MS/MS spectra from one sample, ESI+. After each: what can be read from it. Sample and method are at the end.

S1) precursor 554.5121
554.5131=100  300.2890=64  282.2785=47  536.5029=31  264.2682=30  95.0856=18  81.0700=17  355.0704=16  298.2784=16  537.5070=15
Ion formula probably C34H68NO4+. Observed at 8.3 min.
Peak formulas, by exact mass: 554.5131 = precursor; 536.5029 = C34H66NO3+ (H2O lost); 300.2890 = C18H38NO2+; 282.2785 = C18H36NO+; 264.2682 = C18H34N+; 95.0856 = C7H11+; 81.0700 = C6H9+

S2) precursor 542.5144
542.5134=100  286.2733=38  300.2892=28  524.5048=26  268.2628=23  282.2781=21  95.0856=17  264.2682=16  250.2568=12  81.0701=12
C33H68NO4+; most likely C33H67NO4 as [M+H]+. No structure assigned. Observed at 8.3 min.
Peak formulas, by exact mass: 542.5134 = precursor; 524.5048 = C33H66NO3+ (H2O lost); 300.2892 = C18H38NO2+; 286.2733 = C17H36NO2+; 282.2781 = C18H36NO+; 268.2628 = C17H34NO+; 264.2682 = C18H34N+; 95.0856 = C7H11+; 81.0701 = C6H9+

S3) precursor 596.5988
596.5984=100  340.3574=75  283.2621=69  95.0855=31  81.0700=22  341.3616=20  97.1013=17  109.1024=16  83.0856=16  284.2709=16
Ion formula probably C38H78NO3+. Observed at 8.2 min.
Peak formulas, by exact mass: 596.5984 = precursor; 340.3574 = C22H46NO+; 283.2621 = C18H35O2+; 109.1024 = C8H13+; 97.1013 = C7H13+; 95.0855 = C7H11+; 83.0856 = C6H11+; 81.0700 = C6H9+

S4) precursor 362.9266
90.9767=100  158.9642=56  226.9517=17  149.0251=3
Reads as salt cluster ion (C5H5O10Na6+). Observed at 8.1 min.

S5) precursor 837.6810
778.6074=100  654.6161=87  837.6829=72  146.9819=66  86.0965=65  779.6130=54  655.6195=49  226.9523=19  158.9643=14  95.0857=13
Neutral losses: C3H9N to 778.6074. Low-mass fragments fit 95.0857 C7H11+, 86.0965 C5H12N+. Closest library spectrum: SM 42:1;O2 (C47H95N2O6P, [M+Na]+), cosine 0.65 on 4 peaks; too weak to name it. Observed at 8.1 min.

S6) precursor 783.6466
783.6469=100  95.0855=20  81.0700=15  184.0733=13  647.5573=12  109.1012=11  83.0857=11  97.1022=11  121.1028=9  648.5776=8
Low-mass fragments fit 109.1012 C8H13+, 97.1022 C7H13+, 95.0855 C7H11+, 83.0857 C6H11+, 81.0700 C6H9+. Observed at 8.2 min.

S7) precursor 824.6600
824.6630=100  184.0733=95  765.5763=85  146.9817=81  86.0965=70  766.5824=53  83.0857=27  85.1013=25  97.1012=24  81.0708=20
Low-mass fragments fit 97.1012 C7H13+, 86.0965 C5H12N+, 85.1013 C6H13+, 83.0857 C6H11+, 81.0708 C6H9+. Observed at 8.1 min.

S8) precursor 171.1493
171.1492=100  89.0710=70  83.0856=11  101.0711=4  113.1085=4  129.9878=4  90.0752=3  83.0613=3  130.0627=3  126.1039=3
C9H19N2O+; most likely C9H18N2O as [M+H]+. No structure assigned. Observed at 8.2 min.
Peak formulas, by exact mass: 171.1492 = precursor; 113.1085 = C6H13N2+ (C3H6O lost); 101.0711 = C4H9N2O+ (C5H10 lost); 89.0710 = C3H9N2O+ (C6H10 lost); 83.0856 = C6H11+ (C3H8N2O lost)

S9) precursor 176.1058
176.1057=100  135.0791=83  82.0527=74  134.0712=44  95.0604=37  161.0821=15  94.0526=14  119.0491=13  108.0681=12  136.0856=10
Unassigned. Observed at 8.3 min.

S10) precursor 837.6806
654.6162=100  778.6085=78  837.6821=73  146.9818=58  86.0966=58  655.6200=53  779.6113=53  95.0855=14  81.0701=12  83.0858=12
Neutral losses: C3H9N to 778.6085. Low-mass fragments fit 95.0855 C7H11+, 86.0966 C5H12N+, 83.0858 C6H11+, 81.0701 C6H9+. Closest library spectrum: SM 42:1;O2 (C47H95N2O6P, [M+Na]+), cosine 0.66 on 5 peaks; too weak to name it. Observed at 8.3 min.

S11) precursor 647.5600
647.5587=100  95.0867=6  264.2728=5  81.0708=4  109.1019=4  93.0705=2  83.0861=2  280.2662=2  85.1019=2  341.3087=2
Ion formula probably C39H76NaO5+. Class: Glycerolipids. Observed at 8.3 min.
Peak formulas, by exact mass: 647.5587 = precursor; 109.1019 = C8H13+; 95.0867 = C7H11+; 93.0705 = C7H9+; 85.1019 = C6H13+; 83.0861 = C6H11+; 81.0708 = C6H9+

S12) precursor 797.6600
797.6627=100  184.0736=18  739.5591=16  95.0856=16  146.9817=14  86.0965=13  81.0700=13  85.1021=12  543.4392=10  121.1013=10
Low-mass fragments fit 121.1013 C9H13+, 95.0856 C7H11+, 86.0965 C5H12N+, 85.1021 C6H13+, 81.0700 C6H9+. Observed at 8.1 min.

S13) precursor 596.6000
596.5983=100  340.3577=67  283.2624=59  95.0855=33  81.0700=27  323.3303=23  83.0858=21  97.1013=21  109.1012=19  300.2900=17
Candidate ion formulas, none certain: C38H78NO3+ 0.88. If right, neutral C38H77NO3, [M+H]+. Under C38H78NO3+: fragments: 340.3577 C22H46NO+, 323.3303 C22H43O+, 300.2900 C18H38NO2+, 283.2624 C18H35O2+, 109.1012 C8H13+, 97.1013 C7H13+, 95.0855 C7H11+, 83.0858 C6H11+, 81.0700 C6H9+. Observed at 8.3 min.

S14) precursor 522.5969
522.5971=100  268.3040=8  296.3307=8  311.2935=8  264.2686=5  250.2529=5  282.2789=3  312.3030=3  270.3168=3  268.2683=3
Composition C36H76N+; not identified further. Observed at 8.3 min.

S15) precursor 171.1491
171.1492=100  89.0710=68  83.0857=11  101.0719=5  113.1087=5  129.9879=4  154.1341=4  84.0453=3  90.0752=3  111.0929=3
C9H19N2O+; most likely C9H18N2O as [M+H]+. No structure assigned. Observed at 8.1 min.
Peak formulas, by exact mass: 171.1492 = precursor; 113.1087 = C6H13N2+ (C3H6O lost); 111.0929 = C6H11N2+ (C3H8O lost); 101.0719 = C4H9N2O+ (C5H10 lost); 89.0710 = C3H9N2O+ (C6H10 lost); 84.0453 = C4H6NO+ (C5H13N lost); 83.0857 = C6H11+ (C3H8N2O lost)

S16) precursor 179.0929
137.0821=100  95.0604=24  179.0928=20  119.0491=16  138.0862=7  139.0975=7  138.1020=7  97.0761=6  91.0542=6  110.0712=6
C8H11N4O+; most likely C8H10N4O as [M+H]+. No structure assigned. Observed at 8.1 min.
Peak formulas, by exact mass: 179.0928 = precursor; 137.0821 = C6H9N4+ (C2H2O lost); 110.0712 = C5H8N3+ (C3H3NO lost); 97.0761 = C5H9N2+ (C3H2N2O lost); 95.0604 = C5H7N2+ (C3H4N2O lost)

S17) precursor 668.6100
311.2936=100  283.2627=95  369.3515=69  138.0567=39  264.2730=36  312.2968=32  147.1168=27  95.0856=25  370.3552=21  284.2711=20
Low-mass fragments fit 147.1168 C11H15+, 95.0856 C7H11+. Candidate ion formulas, none certain: C43H78N3O2+ 0.31. Observed at 8.1 min.

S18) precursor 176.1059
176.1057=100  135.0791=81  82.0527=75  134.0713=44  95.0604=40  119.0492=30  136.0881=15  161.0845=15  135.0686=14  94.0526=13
No confident match or formula. Observed at 8.1 min.

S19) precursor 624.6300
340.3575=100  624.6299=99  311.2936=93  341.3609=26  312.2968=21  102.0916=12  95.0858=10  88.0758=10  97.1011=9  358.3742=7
Tentatively 2-[2-hydroxyethyl(octadecyl)amino]ethyl octadecanoate, CCCCCCCCCCCCCCCCCCN(CCO)CCOC(=O)CCCCCCCCCCCCCCCCC or a related isomer (C40H81NO3, [M+H]+). Observed at 8.1 min.
Peak formulas, by exact mass: 624.6299 = precursor; 340.3575 = C22H46NO+; 311.2936 = C20H39O2+; 102.0916 = C5H12NO+; 97.1011 = C7H13+; 95.0858 = C7H11+; 88.0758 = C4H10NO+
Structure candidates for C40H81NO3 [M+H]+, most likely first: 0.68 2-[2-hydroxyethyl(octadecyl)amino]ethyl octadecanoate, CCCCCCCCCCCCCCCCCCN(CCO)CCOC(=O)CCCCCCCCCCCCCCCCC; 0.32 something else

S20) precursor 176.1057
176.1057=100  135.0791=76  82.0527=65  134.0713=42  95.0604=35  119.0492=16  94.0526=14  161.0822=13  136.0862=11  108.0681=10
Unassigned. Observed at 8.2 min.

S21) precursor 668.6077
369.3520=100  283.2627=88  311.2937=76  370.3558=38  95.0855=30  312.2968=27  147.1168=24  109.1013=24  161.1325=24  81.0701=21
Low-mass fragments fit 161.1325 C12H17+, 147.1168 C11H15+, 109.1013 C8H13+, 95.0855 C7H11+, 81.0701 C6H9+. Candidate ion formulas, none certain: C43H78N3O2+ 0.34. Observed at 8.3 min.

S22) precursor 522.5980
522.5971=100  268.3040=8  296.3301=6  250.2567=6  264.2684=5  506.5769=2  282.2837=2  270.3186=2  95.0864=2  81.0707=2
Composition C36H76N+; not identified further. A better scan would help confirm this. Observed at 8.2 min.

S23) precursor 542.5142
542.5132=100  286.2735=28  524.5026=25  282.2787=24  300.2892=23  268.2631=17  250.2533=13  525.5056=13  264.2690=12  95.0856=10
C33H68NO4+; most likely C33H67NO4 as [M+H]+. No structure assigned. Observed at 8.1 min.
Peak formulas, by exact mass: 542.5132 = precursor; 524.5026 = C33H66NO3+ (H2O lost); 300.2892 = C18H38NO2+; 286.2735 = C17H36NO2+; 282.2787 = C18H36NO+; 268.2631 = C17H34NO+; 264.2690 = C18H34N+; 250.2533 = C17H32N+; 95.0856 = C7H11+

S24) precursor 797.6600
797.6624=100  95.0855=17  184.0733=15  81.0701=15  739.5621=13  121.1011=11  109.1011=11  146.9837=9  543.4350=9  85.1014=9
Low-mass fragments fit 121.1011 C9H13+, 109.1011 C8H13+, 95.0855 C7H11+, 85.1014 C6H13+, 81.0701 C6H9+. Observed at 8.2 min.

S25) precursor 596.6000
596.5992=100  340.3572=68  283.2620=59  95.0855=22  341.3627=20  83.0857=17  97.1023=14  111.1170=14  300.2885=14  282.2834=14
Ion formula probably C38H78NO3+. Observed at 8.1 min.
Peak formulas, by exact mass: 596.5992 = precursor; 340.3572 = C22H46NO+; 300.2885 = C18H38NO2+; 283.2620 = C18H35O2+; 111.1170 = C8H15+; 97.1023 = C7H13+; 95.0855 = C7H11+; 83.0857 = C6H11+

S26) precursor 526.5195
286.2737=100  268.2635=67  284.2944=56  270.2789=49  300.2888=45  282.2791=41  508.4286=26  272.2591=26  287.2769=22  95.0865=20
Low-mass fragments fit 95.0865 C7H11+. Candidate ion formulas, none certain: C33H68NO3+ 0.39. Observed at 8.2 min.

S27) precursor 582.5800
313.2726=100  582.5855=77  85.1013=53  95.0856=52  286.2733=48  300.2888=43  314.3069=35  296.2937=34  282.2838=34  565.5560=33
Neutral losses: NH3 to 565.5560. Low-mass fragments fit 95.0856 C7H11+, 85.1013 C6H13+. Observed at 8.1 min.

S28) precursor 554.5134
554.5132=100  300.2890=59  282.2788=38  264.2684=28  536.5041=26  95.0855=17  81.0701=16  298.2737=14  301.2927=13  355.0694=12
A weak lead: Cer 34:1;O3, C34H67NO4, [M+H]+. Observed at 8.1 min.
Peak formulas, by exact mass: 554.5132 = precursor; 536.5041 = C34H66NO3+ (H2O lost); 300.2890 = C18H38NO2+; 298.2737 = C18H36NO2+; 282.2788 = C18H36NO+; 264.2684 = C18H34N+; 95.0855 = C7H11+; 81.0701 = C6H9+

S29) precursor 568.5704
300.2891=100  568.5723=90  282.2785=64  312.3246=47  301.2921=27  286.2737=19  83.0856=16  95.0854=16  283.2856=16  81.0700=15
Low-mass fragments fit 95.0854 C7H11+, 83.0856 C6H11+, 81.0700 C6H9+. Candidate ion formulas, none certain: C36H74NO3+ 0.29. Observed at 8.2 min.

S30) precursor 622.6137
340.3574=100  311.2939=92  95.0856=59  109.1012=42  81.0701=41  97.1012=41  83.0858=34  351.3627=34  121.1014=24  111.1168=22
Ion formula probably C40H80NO3+. Observed at 8.3 min.
Peak formulas, by exact mass: 351.3627 = C24H47O+; 340.3574 = C22H46NO+; 311.2939 = C20H39O2+; 121.1014 = C9H13+; 111.1168 = C8H15+; 109.1012 = C8H13+; 97.1012 = C7H13+; 95.0856 = C7H11+; 83.0858 = C6H11+; 81.0701 = C6H9+

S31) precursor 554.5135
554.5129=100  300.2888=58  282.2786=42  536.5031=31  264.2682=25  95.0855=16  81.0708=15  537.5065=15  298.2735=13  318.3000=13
Probably Cer 34:1;O3, C34H67NO4, as [M+H]+. Observed at 8.2 min.
Peak formulas, by exact mass: 554.5129 = precursor; 536.5031 = C34H66NO3+ (H2O lost); 318.3000 = C18H40NO3+; 300.2888 = C18H38NO2+; 298.2735 = C18H36NO2+; 282.2786 = C18H36NO+; 264.2682 = C18H34N+; 95.0855 = C7H11+; 81.0708 = C6H9+

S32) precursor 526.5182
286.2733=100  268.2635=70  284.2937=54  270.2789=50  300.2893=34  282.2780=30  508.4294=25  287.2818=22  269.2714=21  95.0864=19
Ion formula probably C33H68NO3+. Observed at 8.3 min.
Peak formulas, by exact mass: 300.2893 = C18H38NO2+; 286.2733 = C17H36NO2+; 284.2937 = C18H38NO+; 282.2780 = C18H36NO+; 270.2789 = C17H36NO+; 268.2635 = C17H34NO+; 95.0864 = C7H11+

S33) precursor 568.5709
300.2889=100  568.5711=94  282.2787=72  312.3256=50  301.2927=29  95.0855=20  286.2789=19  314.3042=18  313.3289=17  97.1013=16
Probably Cer 36:0;O2, C36H73NO3, as [M+H]+. Observed at 8.3 min.
Peak formulas, by exact mass: 568.5711 = precursor; 314.3042 = C19H40NO2+; 312.3256 = C20H42NO+; 300.2889 = C18H38NO2+; 282.2787 = C18H36NO+; 97.1013 = C7H13+; 95.0855 = C7H11+

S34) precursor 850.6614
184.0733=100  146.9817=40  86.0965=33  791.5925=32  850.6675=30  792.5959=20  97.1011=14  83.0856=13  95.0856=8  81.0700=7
A weak lead: PC O-42:5, C50H92NO7P, [M+H]+. Observed at 8.1 min.
Peak formulas, by exact mass: 850.6675 = precursor; 792.5959 = C46H83NO7P+ (C4H10 lost); 791.5925 = C47H84O7P+ (C3H9N lost); 184.0733 = C5H15NO4P+; 97.1011 = C7H13+; 95.0856 = C7H11+; 86.0965 = C5H12N+; 83.0856 = C6H11+; 81.0700 = C6H9+

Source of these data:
Mass spectrometer: Q Exactive
Study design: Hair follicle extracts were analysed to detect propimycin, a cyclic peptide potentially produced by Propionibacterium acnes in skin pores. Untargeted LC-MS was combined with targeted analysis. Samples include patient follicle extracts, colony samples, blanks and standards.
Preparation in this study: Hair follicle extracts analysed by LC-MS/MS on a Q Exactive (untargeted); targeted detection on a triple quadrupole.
Run details: run type: standard
Study: hair follicles propimycin detection
MassIVE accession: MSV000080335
